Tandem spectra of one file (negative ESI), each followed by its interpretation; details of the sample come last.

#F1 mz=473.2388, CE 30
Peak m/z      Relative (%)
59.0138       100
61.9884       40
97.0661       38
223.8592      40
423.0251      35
Ion formula probably C23H37O10-. This ion alone may not settle the call. Estimated probability 0.70. The spectrum may be mixed. It comes off at 1697 s.
Fragment ions: m/z 97.0661 C6H9O- | m/z 59.0138 C2H3O2-

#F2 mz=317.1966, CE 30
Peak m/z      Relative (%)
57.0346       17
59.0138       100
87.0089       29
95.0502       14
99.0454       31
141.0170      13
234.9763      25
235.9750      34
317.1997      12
Ion formula probably C16H29O6-. Estimated probability 0.61. The spectrum may be mixed. It comes off at 1698 s.
Fragment ions: m/z 317.1997 precursor | m/z 99.0454 C5H7O2- | m/z 95.0502 C6H7O- | m/z 87.0089 C3H3O3- | m/z 59.0138 C2H3O2- | m/z 57.0346 C3H5O-

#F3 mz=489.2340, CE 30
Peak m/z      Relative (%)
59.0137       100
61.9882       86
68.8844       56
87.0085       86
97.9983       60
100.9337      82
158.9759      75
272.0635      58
Ion formula probably C23H37O11-. This ion alone may not settle the call. Much of the strong signal is not assigned to this ion. The spectrum may be mixed. It comes off at 1698 s.

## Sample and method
Organism: Caenorhabditis elegans
Instrument: Thermo Orbitrap ID-X Tribrid
Study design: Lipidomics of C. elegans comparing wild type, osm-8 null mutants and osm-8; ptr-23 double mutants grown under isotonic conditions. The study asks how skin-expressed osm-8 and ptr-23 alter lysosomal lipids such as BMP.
Run details: time: day 1 adult; medium: NGM plates with OP50, 51 mM NaCl; method: negative mode lipidomics, C18; material: whole worms (day 1 adults); genotype: osm-8(dr170) mutant
Dataset: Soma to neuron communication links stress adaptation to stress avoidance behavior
